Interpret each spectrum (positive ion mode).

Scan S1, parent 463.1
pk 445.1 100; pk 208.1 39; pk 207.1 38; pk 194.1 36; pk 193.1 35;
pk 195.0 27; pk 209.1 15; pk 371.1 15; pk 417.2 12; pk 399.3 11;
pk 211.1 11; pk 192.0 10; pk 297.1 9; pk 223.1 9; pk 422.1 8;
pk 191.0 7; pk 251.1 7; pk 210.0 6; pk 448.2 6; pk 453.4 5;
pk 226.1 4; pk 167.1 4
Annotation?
Tentative composition C23H22F3N2O3S+. The call may need more than this one scan. Retention time: 2665 s. Collision energy 35.

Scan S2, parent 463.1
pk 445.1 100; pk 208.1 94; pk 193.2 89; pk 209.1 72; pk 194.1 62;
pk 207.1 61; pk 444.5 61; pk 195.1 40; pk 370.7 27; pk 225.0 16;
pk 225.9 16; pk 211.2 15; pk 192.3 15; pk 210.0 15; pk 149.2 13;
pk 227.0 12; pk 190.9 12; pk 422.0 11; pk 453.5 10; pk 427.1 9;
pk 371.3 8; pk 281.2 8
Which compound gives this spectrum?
Tentative composition C23H22F3N2O3S+. The call may need more than this one scan. Retention time: 2732 s. Collision energy 35.

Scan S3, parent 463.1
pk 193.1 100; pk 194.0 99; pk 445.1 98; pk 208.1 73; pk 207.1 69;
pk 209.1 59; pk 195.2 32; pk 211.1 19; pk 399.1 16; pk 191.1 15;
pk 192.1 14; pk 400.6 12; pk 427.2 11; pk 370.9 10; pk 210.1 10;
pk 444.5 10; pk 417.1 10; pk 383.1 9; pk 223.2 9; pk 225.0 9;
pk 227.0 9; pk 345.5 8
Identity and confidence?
Tentative composition C23H22F3N2O3S+. The call may need more than this one scan. Retention time: 2752 s. Collision energy 35.

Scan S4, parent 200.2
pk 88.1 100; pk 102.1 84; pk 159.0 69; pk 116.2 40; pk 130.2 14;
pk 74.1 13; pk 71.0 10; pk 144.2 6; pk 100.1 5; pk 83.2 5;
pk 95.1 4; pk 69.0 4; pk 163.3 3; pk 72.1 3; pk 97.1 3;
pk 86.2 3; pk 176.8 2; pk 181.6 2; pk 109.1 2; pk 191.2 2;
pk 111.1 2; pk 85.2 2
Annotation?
Tentative composition C12H26NO+. The call may need more than this one scan. Retention time: 2660 s. Collision energy 35.

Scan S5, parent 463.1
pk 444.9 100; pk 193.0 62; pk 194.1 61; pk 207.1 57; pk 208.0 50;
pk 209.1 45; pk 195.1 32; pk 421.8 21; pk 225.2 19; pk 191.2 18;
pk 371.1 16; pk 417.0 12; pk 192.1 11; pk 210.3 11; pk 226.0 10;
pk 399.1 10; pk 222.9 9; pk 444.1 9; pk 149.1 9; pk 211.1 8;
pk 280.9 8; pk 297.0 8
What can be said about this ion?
Tentative composition C23H22F3N2O3S+. The call may need more than this one scan. Retention time: 2709 s. Collision energy 35.

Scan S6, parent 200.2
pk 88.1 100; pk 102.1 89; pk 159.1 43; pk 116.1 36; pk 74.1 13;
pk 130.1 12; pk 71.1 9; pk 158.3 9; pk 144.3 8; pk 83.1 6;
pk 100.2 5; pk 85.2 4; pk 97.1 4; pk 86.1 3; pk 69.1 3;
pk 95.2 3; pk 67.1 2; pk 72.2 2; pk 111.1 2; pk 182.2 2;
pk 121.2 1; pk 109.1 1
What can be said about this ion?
Tentative composition C12H26NO+. The call may need more than this one scan. Retention time: 2657 s. Collision energy 35.

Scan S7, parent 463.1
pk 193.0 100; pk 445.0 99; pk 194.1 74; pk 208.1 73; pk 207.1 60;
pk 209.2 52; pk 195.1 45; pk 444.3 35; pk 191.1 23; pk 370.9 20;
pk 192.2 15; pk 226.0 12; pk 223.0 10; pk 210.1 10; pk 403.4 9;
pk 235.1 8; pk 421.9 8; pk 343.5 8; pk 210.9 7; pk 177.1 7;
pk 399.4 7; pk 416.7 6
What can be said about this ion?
Tentative composition C23H22F3N2O3S+. The call may need more than this one scan. Retention time: 2765 s. Collision energy 35.

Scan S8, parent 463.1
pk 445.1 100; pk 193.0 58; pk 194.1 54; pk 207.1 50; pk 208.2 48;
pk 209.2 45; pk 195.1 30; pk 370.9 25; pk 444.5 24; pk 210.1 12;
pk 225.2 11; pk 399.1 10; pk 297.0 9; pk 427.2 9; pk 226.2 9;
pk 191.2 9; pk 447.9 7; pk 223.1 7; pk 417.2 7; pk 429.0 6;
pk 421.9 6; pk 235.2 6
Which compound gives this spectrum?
Tentative composition C23H22F3N2O3S+. The call may need more than this one scan. Retention time: 2681 s. Collision energy 35.

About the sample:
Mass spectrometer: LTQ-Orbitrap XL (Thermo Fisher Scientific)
Sample metadata: blank or medium control
Data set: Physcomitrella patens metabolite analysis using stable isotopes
